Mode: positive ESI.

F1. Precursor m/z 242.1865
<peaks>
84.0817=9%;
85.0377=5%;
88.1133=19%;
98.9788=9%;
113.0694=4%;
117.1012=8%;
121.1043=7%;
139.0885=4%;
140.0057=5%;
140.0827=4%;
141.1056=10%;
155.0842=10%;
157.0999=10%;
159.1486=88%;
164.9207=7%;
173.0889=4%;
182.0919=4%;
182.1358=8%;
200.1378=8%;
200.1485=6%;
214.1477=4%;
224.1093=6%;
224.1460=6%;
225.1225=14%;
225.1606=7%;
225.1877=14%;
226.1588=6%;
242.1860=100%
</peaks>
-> Small ions: 88.1133 C5H14N+, 84.0817 C5H10N+. Eluted at 17.9 min.

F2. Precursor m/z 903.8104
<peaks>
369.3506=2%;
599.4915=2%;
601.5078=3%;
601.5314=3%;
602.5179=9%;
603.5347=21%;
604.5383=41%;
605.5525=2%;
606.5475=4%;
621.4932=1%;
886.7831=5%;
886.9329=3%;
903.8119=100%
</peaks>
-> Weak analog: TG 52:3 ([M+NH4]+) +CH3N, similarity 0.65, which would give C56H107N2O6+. Eluted at 11.4 min.

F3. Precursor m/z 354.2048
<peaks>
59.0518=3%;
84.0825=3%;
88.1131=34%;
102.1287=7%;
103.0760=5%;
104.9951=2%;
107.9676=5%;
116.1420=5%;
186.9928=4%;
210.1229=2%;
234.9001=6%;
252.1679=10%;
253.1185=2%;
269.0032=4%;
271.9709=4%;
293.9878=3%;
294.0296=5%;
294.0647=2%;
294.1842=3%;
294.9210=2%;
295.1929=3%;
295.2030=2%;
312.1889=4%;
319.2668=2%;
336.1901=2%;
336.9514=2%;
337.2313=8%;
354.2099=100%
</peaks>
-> Small ions: 102.1287 C6H16N+, 88.1131 C5H14N+. Eluted at 16.4 min.

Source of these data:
Sample origin: Homo sapiens
Method: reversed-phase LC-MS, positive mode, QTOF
Clinical group: scleroderma with PAH
Material: plasma
Treatment: peak exercise
Dataset: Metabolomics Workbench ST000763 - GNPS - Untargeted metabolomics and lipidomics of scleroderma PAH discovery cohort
